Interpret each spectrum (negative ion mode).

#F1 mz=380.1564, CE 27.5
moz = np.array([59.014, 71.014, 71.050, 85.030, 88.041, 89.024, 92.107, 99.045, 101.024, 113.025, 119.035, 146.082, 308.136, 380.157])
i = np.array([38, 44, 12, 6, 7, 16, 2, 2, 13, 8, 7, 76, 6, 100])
ion = ["C2H3O2-", "C3H3O2-", "C4H7O-", "C4H5O2-", "C3H6NO2-", "C3H5O3-", "", "", "C4H5O3-", "C5H5O3-", "C4H7O4-", "C6H12NO3-", "C12H22NO8- (loss of C3H4O2)", "C15H26NO10- precursor"]
Best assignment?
Likely CC(C)(COC1OC(CO)C(O)C(O)C1O)C(O)C(=O)NCCC(=O)O or a close isomer (C15H27NO10, [M-H]-). Class: Fatty Acyls. (p = 0.71).
Structure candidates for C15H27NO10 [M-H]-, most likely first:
  CC(C)(COC1OC(CO)C(O)C(O)C1O)C(O)C(=O)NCCC(=O)O: 71%
  not listed: 29%

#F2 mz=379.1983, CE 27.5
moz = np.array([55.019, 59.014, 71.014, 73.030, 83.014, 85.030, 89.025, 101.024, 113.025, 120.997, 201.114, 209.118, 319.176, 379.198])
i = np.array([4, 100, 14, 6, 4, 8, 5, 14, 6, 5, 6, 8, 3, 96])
ion = ["", "C2H3O2-", "C3H3O2-", "C3H5O2-", "", "C4H5O2-", "C3H5O3-", "C4H5O3-", "C5H5O3-", "", "C10H17O4-", "", "", "C17H31O9- precursor"]
Which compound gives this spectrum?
C17H31O9-; most likely C17H32O9 as [M-H]-. No structure assigned. (p = 0.85).
Structure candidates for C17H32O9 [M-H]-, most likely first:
  CC(CCCCCCC(O)CC(=O)O)OC1OC(CO)C(O)C(O)C1O (in silico): 6%
  O=C(O)CC(O)CCCCCCCCOC1OC(CO)C(O)C(O)C1O (in silico): 4%
  not listed: 90%

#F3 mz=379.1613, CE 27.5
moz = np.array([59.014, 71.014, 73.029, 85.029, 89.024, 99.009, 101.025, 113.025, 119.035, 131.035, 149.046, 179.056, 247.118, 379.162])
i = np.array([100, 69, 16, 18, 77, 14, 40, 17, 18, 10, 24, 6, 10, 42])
ion = ["C2H3O2-", "C3H3O2-", "C3H5O2-", "C4H5O2-", "C3H5O3-", "C4H3O3-", "C4H5O3-", "C5H5O3-", "C4H7O4-", "C5H7O4-", "C5H9O5-", "C6H11O6-", "C11H19O6-", "C16H27O10- precursor"]
Identity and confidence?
[M-H]- of C16H28O10; a weak lead is 3-Methyl-3-butenyl apiosyl-(1->6)-glucoside, C=C(C)CCOC1OC(COC2OCC(O)(CO)C2O)C(O)C(O)C1O or something close to it. Class: Fatty Acyls. (p = 0.51).
Structure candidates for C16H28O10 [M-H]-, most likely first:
  3-Methyl-3-butenyl apiosyl-(1->6)-glucoside, C=C(C)CCOC1OC(COC2OCC(O)(CO)C2O)C(O)C(O)C1O: 10%
  not listed: 90%

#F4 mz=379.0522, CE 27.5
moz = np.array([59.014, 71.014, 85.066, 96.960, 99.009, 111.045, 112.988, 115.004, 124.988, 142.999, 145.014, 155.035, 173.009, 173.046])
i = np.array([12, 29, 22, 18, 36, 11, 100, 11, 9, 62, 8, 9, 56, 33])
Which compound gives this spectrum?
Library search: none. Candidate ion formulas, none certain: C13H15O13-, score 0.66; C14H19O8S2-, score 0.29. Top candidate: [M-H]- of C13H16O13. Assuming C13H15O13-: fragment formulas: 173.046 C7H9O5-, 173.009 C6H5O6-, 155.035 C7H7O4-, 145.014 C5H5O5-, 142.999 C5H3O5-, 115.004 C4H3O4-, 112.988 C4HO4-, 111.045 C6H7O2-, 99.009 C4H3O3-, 85.066 C5H9O-, 71.014 C3H3O2-, 59.014 C2H3O2-.

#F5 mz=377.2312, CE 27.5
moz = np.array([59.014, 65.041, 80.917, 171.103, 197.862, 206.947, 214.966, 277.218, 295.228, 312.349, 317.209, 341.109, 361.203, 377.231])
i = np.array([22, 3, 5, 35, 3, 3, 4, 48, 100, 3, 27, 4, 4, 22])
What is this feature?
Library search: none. Formula: undetermined. Fragments with one fitting formula: 171.103 C9H15O3-, 59.014 C2H3O2-.

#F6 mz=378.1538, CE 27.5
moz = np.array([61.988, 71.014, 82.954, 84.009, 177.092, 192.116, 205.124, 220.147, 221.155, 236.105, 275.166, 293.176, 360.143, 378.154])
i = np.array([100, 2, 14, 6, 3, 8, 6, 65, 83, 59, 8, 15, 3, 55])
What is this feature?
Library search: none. Candidate ion formulas, none certain: C12H29NO10P-, score 0.19. Fragments with one fitting formula: 84.009 C3H2NO2-.

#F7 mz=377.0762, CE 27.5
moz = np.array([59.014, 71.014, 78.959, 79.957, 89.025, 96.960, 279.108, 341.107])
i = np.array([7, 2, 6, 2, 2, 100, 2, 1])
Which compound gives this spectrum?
Likely inorganic or metal-containing ion. (p = 0.80).

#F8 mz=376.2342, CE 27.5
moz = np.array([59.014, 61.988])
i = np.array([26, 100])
ion = ["C2H3O2-", ""]
What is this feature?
Tentative composition C18H34NO7-. (p = 0.81).

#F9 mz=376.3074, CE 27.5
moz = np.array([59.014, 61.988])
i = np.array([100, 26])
ion = ["C2H3O2-", ""]
Annotation?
Tentative composition C20H42NO5-. (p = 0.81).

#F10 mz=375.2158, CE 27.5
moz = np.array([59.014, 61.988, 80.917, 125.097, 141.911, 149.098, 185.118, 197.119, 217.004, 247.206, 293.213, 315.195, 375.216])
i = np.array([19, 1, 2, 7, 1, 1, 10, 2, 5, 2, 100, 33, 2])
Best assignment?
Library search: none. Formula: undetermined. Mass differences fit C2H4O2 to 315.195. Fragments with one fitting formula: 125.097 C8H13O-, 59.014 C2H3O2-.

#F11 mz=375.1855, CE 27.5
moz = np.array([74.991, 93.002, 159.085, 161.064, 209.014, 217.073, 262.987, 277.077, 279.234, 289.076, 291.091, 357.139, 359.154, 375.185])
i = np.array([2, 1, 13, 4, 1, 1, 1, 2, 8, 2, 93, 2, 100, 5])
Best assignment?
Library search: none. Candidate ion formulas, none certain: C19H27N4O2S-, score 0.26.

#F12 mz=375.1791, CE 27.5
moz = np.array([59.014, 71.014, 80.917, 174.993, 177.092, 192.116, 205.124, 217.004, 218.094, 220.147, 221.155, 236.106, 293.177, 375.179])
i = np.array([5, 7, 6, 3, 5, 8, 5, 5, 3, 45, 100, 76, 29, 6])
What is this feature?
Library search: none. Formula: undetermined. Fragments with one fitting formula: 71.014 C3H3O2-, 59.014 C2H3O2-.

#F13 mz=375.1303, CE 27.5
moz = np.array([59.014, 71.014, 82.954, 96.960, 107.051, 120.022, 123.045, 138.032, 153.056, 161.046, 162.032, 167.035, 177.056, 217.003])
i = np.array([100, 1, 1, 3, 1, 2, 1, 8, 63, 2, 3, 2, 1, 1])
ion = ["C2H3O2-", "", "", "", "", "", "", "", "C8H9O3-", "", "", "", "", ""]
Best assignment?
Likely vanilloloside, COc1cc(CO)ccc1OC1OC(CO)C(O)C(O)C1O or a close isomer (C14H20O8, [M+CH3COO]-). Class: Organooxygen compounds. (p = 0.87).
Structure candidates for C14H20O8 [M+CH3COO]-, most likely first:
  vanilloloside, COc1cc(CO)ccc1OC1OC(CO)C(O)C(O)C1O: 87%
  not listed: 13%

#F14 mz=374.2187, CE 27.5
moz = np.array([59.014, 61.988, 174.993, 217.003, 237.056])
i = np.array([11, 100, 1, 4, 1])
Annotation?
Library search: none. Candidate ion formulas, none certain: C18H32NO7-, score 0.54. Fragments with one fitting formula: 59.014 C2H3O2-.

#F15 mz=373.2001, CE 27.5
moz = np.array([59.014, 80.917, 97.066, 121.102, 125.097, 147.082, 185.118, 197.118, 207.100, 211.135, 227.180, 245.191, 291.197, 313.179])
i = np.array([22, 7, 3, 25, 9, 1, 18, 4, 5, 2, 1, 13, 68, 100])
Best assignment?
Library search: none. Formula: undetermined. Mass differences fit C2H4O2 to 313.179. Fragments with one fitting formula: 125.097 C8H13O-, 121.102 C9H13-, 59.014 C2H3O2-.

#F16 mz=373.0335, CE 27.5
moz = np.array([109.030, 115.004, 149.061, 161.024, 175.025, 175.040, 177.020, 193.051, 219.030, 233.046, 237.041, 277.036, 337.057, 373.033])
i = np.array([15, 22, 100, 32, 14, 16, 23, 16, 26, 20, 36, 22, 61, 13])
ion = ["C6H5O2-", "C4H3O4-", "C9H9O2-", "C9H5O3-", "C6H7O6-", "C10H7O3-", "C9H5O4-", "C10H9O4-", "C11H7O5-", "C12H9O5-", "C11H9O6-", "C13H9O7- (loss of C2H5ClO2)", "C15H13O9- (loss of HCl)", "C15H14ClO9- precursor"]
Which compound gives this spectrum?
C15H14ClO9-; most likely C15H14O9 as [M+Cl]-. No structure assigned. (p = 0.79).
Structure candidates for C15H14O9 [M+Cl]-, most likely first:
  O=C1CC(c2ccc(O)c(O)c2)C2(O1)C(=O)OC1C(O)COC12O (in silico): 7%
  O=C1CC(c2cc(O)cc(O)c2)C2(O1)C(=O)OC1C(O)COC12O: 6%
  O=C1CC(c2ccc(O)c(O)c2)C2(O1)C(=O)OC(C(O)CO)C2=O (in silico): 4%
  not listed: 83%

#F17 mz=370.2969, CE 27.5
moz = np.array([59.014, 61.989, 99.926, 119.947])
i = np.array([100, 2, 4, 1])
ion = ["C2H3O2-", "", "", ""]
What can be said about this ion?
Tentative composition C21H40NO4-. (p = 0.52).

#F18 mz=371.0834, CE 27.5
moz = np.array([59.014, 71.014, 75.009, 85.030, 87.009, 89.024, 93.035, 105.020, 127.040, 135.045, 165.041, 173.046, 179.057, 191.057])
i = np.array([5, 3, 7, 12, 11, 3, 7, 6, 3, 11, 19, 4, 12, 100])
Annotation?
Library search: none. Candidate ion formulas, none certain: C12H19O13-, score 0.83. Top candidate: [M-H]- of C12H20O13. Assuming C12H19O13-: fragments: 191.057 C7H11O6-, 179.057 C6H11O6-, 173.046 C7H9O5-, 165.041 C5H9O6-, 135.045 C8H7O2-, 105.020 C3H5O4-, 93.035 C6H5O-, 87.009 C3H3O3-, 85.030 C4H5O2-, 75.009 C2H3O3-, 59.014 C2H3O2-.

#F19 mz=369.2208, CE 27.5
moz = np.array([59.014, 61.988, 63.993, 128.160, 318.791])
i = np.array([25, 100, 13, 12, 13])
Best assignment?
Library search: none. Candidate ion formulas, none certain: C19H33N2O3S-, score 0.17. Fragments with one fitting formula: 59.014 C2H3O2-.

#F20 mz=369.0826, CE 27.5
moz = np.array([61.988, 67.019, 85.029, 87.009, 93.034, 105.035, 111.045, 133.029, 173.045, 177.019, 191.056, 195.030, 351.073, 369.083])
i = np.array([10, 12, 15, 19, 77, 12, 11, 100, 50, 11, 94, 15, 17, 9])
ion = ["", "C4H3O-", "C4H5O2-", "C3H3O3-", "C6H5O-", "C7H5O-", "C6H7O2-", "C8H5O2-", "C7H9O5-", "C9H5O4-", "C7H11O6-", "C9H7O5-", "C16H15O9- (loss of H2O)", "C16H17O10- precursor"]
What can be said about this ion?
[M-H]- of C16H18O10; a weak lead is O=C(C=Cc1ccc(O)c(O)c1O)OC1CC(O)(C(=O)O)CC(O)C1O or something close to it. Class: Organooxygen compounds. (p = 0.50).

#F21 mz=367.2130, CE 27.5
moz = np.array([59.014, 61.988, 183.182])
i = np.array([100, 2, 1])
ion = ["C2H3O2-", "", ""]
Which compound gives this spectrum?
Tentative composition C20H31O6-. (p = 0.52).

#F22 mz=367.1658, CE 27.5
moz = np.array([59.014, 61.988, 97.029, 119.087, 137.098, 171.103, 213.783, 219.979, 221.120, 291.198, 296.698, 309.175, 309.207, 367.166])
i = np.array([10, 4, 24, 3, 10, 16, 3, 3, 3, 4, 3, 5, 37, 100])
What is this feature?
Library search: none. Formula: undetermined. Fragments with one fitting formula: 171.103 C9H15O3-, 137.098 C9H13O-, 119.087 C9H11-, 97.029 C5H5O2-, 59.014 C2H3O2-.

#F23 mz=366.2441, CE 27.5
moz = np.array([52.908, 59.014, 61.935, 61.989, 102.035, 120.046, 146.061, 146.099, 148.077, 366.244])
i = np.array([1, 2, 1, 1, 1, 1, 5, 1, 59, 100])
ion = ["", "", "", "", "", "", "C9H8NO-", "", "C9H10NO-", "C24H32NO2- precursor"]
Identity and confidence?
Likely N-benzyl-3-(3,5-ditert-butyl-4-hydroxyphenyl)propanamide, CC(C)(C)c1cc(CCC(=O)NCc2ccccc2)cc(C(C)(C)C)c1O (C24H33NO2, [M-H]-). Class: Benzene and substituted derivatives. (p = 0.71).
Structure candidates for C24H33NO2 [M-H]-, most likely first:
  N-benzyl-3-(3,5-ditert-butyl-4-hydroxyphenyl)propanamide, CC(C)(C)c1cc(CCC(=O)NCc2ccccc2)cc(C(C)(C)C)c1O: 71%
  not listed: 29%

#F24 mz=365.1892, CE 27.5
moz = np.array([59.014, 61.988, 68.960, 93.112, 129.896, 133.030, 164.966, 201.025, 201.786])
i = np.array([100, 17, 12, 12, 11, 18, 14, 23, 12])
ion = ["C2H3O2-", "", "", "", "", "C8H5O2-", "", "", ""]
What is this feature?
Tentative composition C21H30ClO3-. (p = 0.52).

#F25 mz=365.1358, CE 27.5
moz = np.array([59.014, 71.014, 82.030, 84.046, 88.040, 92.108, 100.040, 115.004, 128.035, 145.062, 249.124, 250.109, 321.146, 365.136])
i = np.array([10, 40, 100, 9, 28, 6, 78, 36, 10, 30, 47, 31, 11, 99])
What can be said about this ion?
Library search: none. Candidate ion formulas, none certain: C17H21N2O7-, score 0.36. Mass differences fit CO2 to 321.146. Fragments with one fitting formula: 145.062 C5H9N2O3-, 128.035 C5H6NO3-, 115.004 C4H3O4-, 100.040 C4H6NO2-, 88.040 C3H6NO2-, 84.046 C4H6NO-, 82.030 C4H4NO-, 71.014 C3H3O2-, 59.014 C2H3O2-.

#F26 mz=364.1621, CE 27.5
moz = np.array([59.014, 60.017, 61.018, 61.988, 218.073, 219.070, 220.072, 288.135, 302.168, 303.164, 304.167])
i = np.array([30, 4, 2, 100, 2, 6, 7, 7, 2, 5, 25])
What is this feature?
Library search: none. Candidate ion formulas, none certain: C16H30NO4S2-, score 0.28. Fragments with one fitting formula: 59.014 C2H3O2-.

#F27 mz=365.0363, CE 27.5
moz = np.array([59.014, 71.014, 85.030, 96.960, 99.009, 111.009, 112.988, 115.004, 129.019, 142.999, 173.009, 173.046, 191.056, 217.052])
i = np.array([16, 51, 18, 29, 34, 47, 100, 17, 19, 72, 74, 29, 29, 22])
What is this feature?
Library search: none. Candidate ion formulas, none certain: C12H13O13-, score 0.85; C13H17O8S2-, score 0.14. Top candidate: [M-H]- of C12H14O13. Assuming C12H13O13-: fragment formulas: 173.046 C7H9O5-, 173.009 C6H5O6-, 142.999 C5H3O5-, 129.019 C5H5O4-, 115.004 C4H3O4-, 112.988 C4HO4-, 111.009 C5H3O3-, 99.009 C4H3O3-, 85.030 C4H5O2-, 71.014 C3H3O2-, 59.014 C2H3O2-.

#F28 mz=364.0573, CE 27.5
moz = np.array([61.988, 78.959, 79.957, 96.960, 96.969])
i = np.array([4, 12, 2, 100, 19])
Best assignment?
Likely inorganic or metal-containing ion. (p = 0.80).

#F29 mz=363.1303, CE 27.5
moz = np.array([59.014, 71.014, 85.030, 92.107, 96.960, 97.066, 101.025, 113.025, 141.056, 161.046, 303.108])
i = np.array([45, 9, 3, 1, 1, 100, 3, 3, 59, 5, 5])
ion = ["C2H3O2-", "C3H3O2-", "", "", "", "C6H9O-", "", "", "C7H9O3-", "C6H9O5-", "C13H19O8- (loss of C2H4O2)"]
Identity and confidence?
C15H23O10-; most likely C13H20O8 as [M+CH3COO]-. No structure assigned. (p = 0.81).
Structure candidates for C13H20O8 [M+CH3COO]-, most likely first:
  CC1=CC(=O)OC(C)C1OC1OC(CO)C(O)C(O)C1O: 13%
  CC1=C(OC2OC(CO)C(O)C(O)C2O)CC(C)OC1=O: 7%
  not listed: 80%

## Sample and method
Species named by the depositors: Crataegus pinnatifida
Mass spectrometer: Q Exactive
Study: Reference metabolome of Crataegus pinnatifida, several tissues, redundant spectra removed
